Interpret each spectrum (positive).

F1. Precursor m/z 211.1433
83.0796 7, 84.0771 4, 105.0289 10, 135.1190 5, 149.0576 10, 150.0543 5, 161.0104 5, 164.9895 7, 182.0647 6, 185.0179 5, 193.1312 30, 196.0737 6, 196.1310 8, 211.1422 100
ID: Composition C11H19N2O2+; not identified further. A better scan would help confirm this. RT 133 s.

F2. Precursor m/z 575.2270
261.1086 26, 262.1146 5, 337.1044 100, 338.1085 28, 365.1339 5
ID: Tentative composition C31H36NaO9+. RT 199 s.

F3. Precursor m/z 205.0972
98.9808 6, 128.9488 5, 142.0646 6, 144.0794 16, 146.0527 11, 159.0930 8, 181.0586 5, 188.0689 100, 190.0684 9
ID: Peaks explained: 188.0689 C11H10NO2+, 144.0794 C10H10N+, 142.0646 C10H8N+. [M+H]+ of C11H12N2O2, probably Tryptophan, NC(Cc1c[nH]c2ccccc12)C(=O)O. Likely class: Indoles and derivatives. RT 76 s.
Possible structures for C11H12N2O2 [M+H]+ (probability): Tryptophan, NC(Cc1c[nH]c2ccccc12)C(=O)O (72%); none of these (28%)

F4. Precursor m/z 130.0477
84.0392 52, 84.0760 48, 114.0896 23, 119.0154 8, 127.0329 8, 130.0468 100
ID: Tentative composition C3H9NNaO3+. A better scan would help confirm this. RT 16 s.

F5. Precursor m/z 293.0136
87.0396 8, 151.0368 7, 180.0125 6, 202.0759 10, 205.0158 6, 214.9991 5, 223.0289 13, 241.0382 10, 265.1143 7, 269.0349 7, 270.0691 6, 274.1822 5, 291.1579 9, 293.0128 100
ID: Composition C9H10N4NaO2S2+; not identified further. Another ion of the same compound would help confirm this. RT 145 s.

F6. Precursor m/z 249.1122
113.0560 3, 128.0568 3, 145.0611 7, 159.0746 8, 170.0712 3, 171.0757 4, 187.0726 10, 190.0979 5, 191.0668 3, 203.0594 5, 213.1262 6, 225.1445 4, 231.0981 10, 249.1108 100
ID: Main product ions: 231.0981 C14H15O3+, 187.0726 C12H11O2+. Tentative composition C14H17O4+. RT 158 s.

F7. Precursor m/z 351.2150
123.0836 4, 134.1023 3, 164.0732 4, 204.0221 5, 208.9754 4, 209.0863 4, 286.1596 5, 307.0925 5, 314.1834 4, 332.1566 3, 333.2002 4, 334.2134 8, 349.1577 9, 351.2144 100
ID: Tentative composition C20H31O5+. A better scan would help confirm this. RT 191 s.

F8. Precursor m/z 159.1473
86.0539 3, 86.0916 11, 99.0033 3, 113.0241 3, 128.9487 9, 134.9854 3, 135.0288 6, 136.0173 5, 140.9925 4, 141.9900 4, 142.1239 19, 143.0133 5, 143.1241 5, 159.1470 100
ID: Composition C8H19N2O+; not identified further. A better scan would help confirm this. RT 22 s.

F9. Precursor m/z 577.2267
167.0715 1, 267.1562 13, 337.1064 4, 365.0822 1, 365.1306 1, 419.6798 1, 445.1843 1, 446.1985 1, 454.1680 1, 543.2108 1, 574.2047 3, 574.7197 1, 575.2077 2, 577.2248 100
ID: C27H38NaO12+; most likely C27H38O12 as [M+Na]+. No structure assigned. Likely class: Lignan glycosides. Another ion of the same compound would help confirm this. RT 162 s.

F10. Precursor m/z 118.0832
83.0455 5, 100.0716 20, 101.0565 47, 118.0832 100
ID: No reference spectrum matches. Formula: undetermined. Precursor loses NH3 to 101.0565, H2O to 100.0716, H2O + NH3 to 83.0455. RT 16 s.

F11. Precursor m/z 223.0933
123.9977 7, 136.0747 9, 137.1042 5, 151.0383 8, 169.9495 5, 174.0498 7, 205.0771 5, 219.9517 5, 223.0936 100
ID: Tentative composition C10H16NaO4+. A better scan would help confirm this. RT 128 s.

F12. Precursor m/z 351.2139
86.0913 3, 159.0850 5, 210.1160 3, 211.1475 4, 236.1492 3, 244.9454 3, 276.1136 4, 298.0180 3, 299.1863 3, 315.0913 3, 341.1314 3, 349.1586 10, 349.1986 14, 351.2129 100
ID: Tentative composition C18H32NaO5+. A better scan would help confirm this. RT 192 s.

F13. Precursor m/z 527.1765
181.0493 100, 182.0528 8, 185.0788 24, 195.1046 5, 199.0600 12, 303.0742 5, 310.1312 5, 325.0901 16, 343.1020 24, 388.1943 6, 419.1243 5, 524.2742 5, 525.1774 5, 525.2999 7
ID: Fragments: 343.1020 C15H19O9+, 325.0901 C15H17O8+, 199.0600 C9H11O5+, 185.0788 C9H13O4+, 181.0493 C9H9O4+. C24H31O13+; most likely C24H30O13 as [M+H]+. No structure assigned. RT 173 s.
Possible structures for C24H30O13 [M+H]+ (probability): COc1cc(C(=O)OCC2OC(Oc3cc(OC)c(OC)c(OC)c3)C(O)C(O)C2O)cc(OC)c1O (21%); COc1cc(OC)c(OC2OC(COC(=O)c3cc(OC)c(O)c(OC)c3)C(O)C(O)C2O)c(OC)c1 (in silico) (3%); none of these (76%)

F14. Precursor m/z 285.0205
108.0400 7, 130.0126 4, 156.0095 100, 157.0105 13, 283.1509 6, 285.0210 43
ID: Tentatively Sulfaclozine, Nc1ccc(S(=O)(=O)Nc2cncc(Cl)n2)cc1 or a related isomer (C10H9ClN4O2S, [M+H]+). Likely class: Benzene and substituted derivatives. A better scan would help confirm this. RT 157 s.
Possible structures for C10H9ClN4O2S [M+H]+ (probability): Sulfaclozine, Nc1ccc(S(=O)(=O)Nc2cncc(Cl)n2)cc1 (29%); Sulfachloropyridazine, Nc1ccc(S(=O)(=O)Nc2ccc(Cl)nn2)cc1 (29%); none of these (42%)

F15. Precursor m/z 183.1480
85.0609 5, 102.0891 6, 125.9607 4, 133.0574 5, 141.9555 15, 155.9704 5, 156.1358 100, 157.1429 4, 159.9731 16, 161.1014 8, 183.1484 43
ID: Composition C10H19N2O+; not identified further. A better scan would help confirm this. Some main peaks are unassigned, so the spectrum may be mixed. RT 179 s.

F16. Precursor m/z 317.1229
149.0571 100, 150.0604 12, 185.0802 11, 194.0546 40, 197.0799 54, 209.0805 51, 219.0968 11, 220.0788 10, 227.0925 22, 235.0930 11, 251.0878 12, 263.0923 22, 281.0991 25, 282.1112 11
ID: Peaks explained: 281.0991 C14H17O6+, 209.0805 C11H13O4+, 197.0799 C10H13O4+. Composition C14H21O8+; not identified further. Possibly formed in the source. RT 137 s.

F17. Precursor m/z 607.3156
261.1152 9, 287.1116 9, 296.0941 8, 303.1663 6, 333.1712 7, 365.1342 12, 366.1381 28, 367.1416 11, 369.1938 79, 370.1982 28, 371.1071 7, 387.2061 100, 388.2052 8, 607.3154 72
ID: Tentative composition C33H43N4O7+. A better scan would help confirm this. RT 203 s.

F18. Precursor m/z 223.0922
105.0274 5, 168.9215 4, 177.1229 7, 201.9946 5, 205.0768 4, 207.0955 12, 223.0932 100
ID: Composition C10H16NaO4+; not identified further. A better scan would help confirm this. RT 125 s.

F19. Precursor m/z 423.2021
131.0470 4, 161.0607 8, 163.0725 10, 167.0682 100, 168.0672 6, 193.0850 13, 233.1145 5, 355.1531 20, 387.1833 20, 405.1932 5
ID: Fragments: 355.1531 C21H23O5+, 193.0850 C11H13O3+, 167.0682 C9H11O3+. Tentatively 5,5'-Dimethoxysecoisolariciresinol, COc1cc(CC(CO)C(CO)Cc2cc(OC)c(O)c(OC)c2)cc(OC)c1O (C22H30O8, [M+H]+). RT 162 s.
Possible structures for C22H30O8 [M+H]+ (probability): 5,5'-Dimethoxysecoisolariciresinol, COc1cc(CC(CO)C(CO)Cc2cc(OC)c(O)c(OC)c2)cc(OC)c1O (55%); none of these (45%)

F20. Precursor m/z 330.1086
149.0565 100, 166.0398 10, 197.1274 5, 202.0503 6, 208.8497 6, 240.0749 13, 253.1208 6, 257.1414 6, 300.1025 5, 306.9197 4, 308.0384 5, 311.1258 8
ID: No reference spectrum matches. Ranked ion formulas (unconfirmed): C16H16N3O5+ 0.51. The first would be C16H15N3O5 as [M+H]+. Under C16H16N3O5+: assigned ions: 240.0749 C13H10N3O2+, 149.0565 C4H9N2O4+. RT 45 s.

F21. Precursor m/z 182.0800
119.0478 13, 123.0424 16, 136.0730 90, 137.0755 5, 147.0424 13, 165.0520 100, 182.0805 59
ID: Composition C9H12NO3+; not identified further. A better scan would help confirm this. RT 22 s.

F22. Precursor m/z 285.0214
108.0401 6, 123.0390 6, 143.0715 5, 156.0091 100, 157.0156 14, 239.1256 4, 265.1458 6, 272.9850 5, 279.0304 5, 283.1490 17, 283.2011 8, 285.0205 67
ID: Tentatively Sulfachloropyridazine, Nc1ccc(S(=O)(=O)Nc2ccc(Cl)nn2)cc1 (C10H9ClN4O2S, [M+H]+). Likely class: Benzene and substituted derivatives. RT 158 s.
Possible structures for C10H9ClN4O2S [M+H]+ (probability): Sulfachloropyridazine, Nc1ccc(S(=O)(=O)Nc2ccc(Cl)nn2)cc1 (56%); Sulfaclozine, Nc1ccc(S(=O)(=O)Nc2cncc(Cl)n2)cc1 (25%); none of these (19%)

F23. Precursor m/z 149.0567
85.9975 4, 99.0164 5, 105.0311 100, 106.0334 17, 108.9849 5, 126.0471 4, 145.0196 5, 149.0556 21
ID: C7H10NaO2+; most likely C7H10O2 as [M+Na]+. No structure assigned. A better scan would help confirm this. RT 3 s.

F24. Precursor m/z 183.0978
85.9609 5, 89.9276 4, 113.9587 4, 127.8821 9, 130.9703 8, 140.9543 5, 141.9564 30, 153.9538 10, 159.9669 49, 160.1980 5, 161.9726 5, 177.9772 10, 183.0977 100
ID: Reads as inorganic or metal-containing ion. RT 83 s.

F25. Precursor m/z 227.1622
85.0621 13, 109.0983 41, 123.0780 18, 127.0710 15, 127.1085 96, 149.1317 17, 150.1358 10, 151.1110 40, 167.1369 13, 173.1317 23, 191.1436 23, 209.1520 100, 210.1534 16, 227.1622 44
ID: Main product ions: 209.1520 C13H21O2+, 191.1436 C13H19O+, 173.1317 C13H17+, 151.1110 C10H15O+. C13H23O3+; most likely C13H22O3 as [M+H]+. No structure assigned. RT 165 s.

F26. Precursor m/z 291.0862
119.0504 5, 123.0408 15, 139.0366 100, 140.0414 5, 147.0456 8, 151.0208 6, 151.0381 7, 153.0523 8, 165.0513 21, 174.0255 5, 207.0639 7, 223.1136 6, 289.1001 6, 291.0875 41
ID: Composition C15H15O6+; not identified further. A better scan would help confirm this. Some main peaks are unassigned, so the spectrum may be mixed. RT 125 s.

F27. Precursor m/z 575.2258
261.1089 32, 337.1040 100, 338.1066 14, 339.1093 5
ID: Tentative composition C31H36NaO9+. RT 200 s.

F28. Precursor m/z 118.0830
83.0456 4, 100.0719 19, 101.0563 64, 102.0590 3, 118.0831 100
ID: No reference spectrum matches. Formula: undetermined. Precursor loses NH3 to 101.0563, H2O to 100.0719. RT 14 s.

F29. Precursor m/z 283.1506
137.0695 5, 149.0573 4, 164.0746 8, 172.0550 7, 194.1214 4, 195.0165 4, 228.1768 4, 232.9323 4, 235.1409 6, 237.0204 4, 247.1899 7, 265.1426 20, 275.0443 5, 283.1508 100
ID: Tentative composition C15H23O5+. A better scan would help confirm this. RT 147 s.

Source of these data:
Source: Homo sapiens
Acquired on: maXis
Study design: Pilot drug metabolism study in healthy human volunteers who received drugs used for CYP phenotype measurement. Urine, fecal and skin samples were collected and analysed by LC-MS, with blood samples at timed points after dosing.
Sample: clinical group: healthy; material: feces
Dataset: DrugMetabolism
